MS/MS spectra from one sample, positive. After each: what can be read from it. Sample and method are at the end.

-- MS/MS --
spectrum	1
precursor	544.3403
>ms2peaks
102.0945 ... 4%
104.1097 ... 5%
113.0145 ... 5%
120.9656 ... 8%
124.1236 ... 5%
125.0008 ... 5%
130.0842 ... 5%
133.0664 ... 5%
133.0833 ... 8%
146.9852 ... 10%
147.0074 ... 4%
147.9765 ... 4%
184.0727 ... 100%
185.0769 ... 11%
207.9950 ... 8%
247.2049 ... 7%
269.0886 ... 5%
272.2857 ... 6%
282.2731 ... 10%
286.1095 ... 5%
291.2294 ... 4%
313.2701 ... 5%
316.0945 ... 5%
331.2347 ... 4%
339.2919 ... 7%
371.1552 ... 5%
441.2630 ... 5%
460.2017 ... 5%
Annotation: A weak lead: LPC 20:4, C28H50NO7P, [M+H]+. (p = 0.58). RT 6.1 min.
Annotated peaks: 184.0727 C5H15NO4P+; 247.2049 C17H27O+; 316.0945 C13H19NO6P+

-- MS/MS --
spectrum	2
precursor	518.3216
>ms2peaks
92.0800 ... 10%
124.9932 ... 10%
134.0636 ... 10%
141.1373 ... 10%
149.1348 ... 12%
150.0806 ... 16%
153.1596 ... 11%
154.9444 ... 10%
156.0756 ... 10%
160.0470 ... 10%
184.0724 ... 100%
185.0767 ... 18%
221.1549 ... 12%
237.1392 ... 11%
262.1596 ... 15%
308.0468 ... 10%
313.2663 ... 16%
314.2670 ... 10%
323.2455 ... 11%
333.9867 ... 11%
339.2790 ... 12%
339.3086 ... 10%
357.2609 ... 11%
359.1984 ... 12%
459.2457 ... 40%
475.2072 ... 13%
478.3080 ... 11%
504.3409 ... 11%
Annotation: Tentative composition C24H50NNaO7P+. Likely class: Glycerophospholipids. (p = 0.57). RT 6.3 min.
Annotated peaks: 314.2670 C18H36NO3+; 459.2457 C21H41NaO7P+ (C3H9N lost)

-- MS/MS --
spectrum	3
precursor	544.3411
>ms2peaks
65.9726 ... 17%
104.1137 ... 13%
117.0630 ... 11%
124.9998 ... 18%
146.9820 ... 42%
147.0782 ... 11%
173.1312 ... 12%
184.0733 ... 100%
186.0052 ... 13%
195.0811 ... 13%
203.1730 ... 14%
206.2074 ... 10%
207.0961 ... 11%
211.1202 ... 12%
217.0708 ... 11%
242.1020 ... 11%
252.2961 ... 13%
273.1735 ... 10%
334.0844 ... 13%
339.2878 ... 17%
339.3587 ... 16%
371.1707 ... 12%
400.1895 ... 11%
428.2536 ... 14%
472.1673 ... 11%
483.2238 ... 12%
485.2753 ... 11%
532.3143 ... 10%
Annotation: Composition C28H51NO7P+; not identified further. RT 6.0 min.

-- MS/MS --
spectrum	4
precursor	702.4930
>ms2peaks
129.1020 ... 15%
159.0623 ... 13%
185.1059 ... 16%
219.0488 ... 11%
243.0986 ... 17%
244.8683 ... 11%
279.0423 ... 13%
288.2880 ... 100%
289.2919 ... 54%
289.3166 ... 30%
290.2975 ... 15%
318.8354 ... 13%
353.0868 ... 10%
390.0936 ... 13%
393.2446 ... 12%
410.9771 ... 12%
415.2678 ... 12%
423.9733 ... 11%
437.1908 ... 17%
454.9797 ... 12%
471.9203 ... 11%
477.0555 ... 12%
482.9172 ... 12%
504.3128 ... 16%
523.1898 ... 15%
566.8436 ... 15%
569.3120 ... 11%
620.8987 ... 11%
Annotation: Tentative composition C41H68NO8+. A better scan would help confirm this. RT 5.2 min.

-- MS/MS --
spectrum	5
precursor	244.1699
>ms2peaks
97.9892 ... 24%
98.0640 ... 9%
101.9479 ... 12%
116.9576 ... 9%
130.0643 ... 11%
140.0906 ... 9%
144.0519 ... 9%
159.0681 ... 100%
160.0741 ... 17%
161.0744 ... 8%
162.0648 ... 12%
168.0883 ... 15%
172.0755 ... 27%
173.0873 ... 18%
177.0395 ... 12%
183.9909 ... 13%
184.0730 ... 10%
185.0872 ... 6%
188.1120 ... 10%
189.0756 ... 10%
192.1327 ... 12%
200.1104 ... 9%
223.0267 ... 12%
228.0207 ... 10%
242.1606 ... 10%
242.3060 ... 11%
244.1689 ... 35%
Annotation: Likely formula C16H21NO ([M+H]+, ion C16H22NO+). RT 3.9 min.

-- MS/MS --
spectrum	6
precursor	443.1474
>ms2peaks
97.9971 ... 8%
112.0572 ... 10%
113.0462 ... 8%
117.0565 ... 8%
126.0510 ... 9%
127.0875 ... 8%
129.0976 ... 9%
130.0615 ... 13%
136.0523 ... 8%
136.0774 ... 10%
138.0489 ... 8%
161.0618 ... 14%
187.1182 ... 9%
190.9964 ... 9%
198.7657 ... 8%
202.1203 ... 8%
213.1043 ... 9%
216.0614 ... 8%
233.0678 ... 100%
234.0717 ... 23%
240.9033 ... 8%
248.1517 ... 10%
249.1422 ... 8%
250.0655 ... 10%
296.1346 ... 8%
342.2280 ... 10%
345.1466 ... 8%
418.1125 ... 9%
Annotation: Tentatively Pyocyanin, C[n+]1c2ccccc2nc2c([O-])cccc21 (C13H10N2O, [2M+Na]+). This ion alone may not settle the call. (p = 0.63). RT 2.4 min.
Annotated peaks: 127.0875 C6H11N2O+; 233.0678 C13H10N2NaO+

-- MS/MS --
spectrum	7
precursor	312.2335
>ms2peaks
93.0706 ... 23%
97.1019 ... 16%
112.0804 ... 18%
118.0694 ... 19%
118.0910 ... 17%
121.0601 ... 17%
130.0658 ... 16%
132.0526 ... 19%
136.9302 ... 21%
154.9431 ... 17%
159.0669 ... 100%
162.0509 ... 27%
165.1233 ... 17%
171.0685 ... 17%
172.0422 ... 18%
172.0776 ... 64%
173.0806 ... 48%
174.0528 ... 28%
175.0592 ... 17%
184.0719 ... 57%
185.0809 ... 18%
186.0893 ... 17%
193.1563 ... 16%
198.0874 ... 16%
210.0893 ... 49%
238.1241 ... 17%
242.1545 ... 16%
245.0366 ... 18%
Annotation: Small ions: 130.0658 C9H8N+, 97.1019 C7H13+, 93.0706 C7H9+. Commonly read as 130.0658 (indole methylene), though other structures fit. No confident formula. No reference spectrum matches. RT 6.1 min.

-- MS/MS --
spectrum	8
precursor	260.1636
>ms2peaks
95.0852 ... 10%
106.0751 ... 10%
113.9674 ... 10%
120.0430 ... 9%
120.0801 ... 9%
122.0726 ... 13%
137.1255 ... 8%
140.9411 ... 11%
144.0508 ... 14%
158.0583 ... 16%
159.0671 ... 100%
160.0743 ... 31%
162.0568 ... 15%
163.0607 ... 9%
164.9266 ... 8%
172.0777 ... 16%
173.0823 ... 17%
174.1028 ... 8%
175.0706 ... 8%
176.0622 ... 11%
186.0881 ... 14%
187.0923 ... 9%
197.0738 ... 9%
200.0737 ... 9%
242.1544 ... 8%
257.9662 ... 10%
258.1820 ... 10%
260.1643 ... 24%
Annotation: Likely formula C16H21NO2 ([M+H]+, ion C16H22NO2+). RT 4.8 min.

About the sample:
Study organism: Pseudomonas aeruginosa group
Mass spectrometer: maXis
Material: sputum culture in artificial CF medium
Health: cystic fibrosis
Setting: pH 5
Study: WinCF pH Experiments
